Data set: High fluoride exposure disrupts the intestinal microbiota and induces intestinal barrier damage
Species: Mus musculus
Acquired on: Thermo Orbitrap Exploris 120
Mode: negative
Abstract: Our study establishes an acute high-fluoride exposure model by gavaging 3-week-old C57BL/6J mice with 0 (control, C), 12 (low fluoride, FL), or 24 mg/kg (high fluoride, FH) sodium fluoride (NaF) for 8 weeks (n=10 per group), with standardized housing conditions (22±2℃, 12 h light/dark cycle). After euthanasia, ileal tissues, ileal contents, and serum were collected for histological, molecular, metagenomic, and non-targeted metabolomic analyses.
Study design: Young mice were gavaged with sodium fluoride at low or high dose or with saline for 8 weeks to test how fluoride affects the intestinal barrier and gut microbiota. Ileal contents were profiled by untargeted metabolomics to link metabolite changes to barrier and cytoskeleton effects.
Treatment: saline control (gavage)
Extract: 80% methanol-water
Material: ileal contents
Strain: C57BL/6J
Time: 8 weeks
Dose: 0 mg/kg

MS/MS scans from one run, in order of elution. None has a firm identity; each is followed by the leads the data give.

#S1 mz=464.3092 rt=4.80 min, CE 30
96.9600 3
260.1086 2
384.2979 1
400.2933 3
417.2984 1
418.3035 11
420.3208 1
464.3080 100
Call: Best ion formula, uncertain: C27H43O6-. What was isolated is the M+1 isotope of that ion.

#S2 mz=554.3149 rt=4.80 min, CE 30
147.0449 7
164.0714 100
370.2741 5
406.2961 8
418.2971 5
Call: Best ion formula, uncertain: C29H48NO7S-. This ion alone may not settle the call. The spectrum may be mixed.
Peaks:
  406.2961: C24H40NO4-
  370.2741: C24H36NO2-
  164.0714: C9H10NO2-
  147.0449: C9H7O2-

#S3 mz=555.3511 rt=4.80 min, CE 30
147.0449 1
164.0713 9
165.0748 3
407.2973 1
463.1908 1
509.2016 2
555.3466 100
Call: [M-H]- of C33H49NO6; probably Phe-CA, CC(CCC(=O)NC(Cc1ccccc1)C(=O)O)C1CCC2C3C(O)CC4CC(O)CCC4(C)C3CC(O)C12C or a near isomer. What was isolated is the M+1 isotope of that ion.

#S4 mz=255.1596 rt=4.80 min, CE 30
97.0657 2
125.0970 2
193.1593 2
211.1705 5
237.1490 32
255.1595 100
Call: C14H23O4-; most likely C14H24O4 as [M-H]-. No structure assigned. Class: Fatty Acyls.
Peaks:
  255.1595: C14H23O4- (precursor)
  237.1490: C14H21O3-
  211.1705: C13H23O2-
  193.1593: C13H21O-
  125.0970: C8H13O-
  97.0657: C6H9O-

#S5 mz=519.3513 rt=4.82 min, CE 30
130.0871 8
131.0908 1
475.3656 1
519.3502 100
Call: C30H48NO6-; most likely C30H49NO6 as [M-H]-. No structure assigned. What was isolated is the M+1 isotope of that ion.

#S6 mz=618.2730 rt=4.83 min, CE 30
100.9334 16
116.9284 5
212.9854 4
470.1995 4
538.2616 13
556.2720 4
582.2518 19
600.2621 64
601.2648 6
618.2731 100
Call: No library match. Formula candidates: C32H44NO9S- (score 0.86, explains 71%); C35H41ClN3O5- (score 0.10, explains 69%). Top candidate: [M-H]- of C32H45NO9S. Under C32H44NO9S-: fragment formulas: 600.2621 C32H42NO8S-, 582.2518 C32H40NO7S-, 556.2720 C31H42NO6S-, 538.2616 C31H40NO5S-, 470.1995 C26H32NO5S-, 212.9854 C8H5O5S-. Mass differences fit H2O to 600.2621, 2 H2O to 582.2518.

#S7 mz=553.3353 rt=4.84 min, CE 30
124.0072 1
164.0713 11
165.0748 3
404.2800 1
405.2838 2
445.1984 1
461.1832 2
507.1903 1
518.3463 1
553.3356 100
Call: C33H46NO6-; most likely C33H47NO6 as [M-H]-. No structure assigned. What was isolated is the M+1 isotope of that ion.

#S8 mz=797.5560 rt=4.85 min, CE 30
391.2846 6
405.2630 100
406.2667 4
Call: Best ion formula, uncertain: C48H77O9-.
Peaks:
  405.2630: C24H37O5-
  391.2846: C24H39O4-
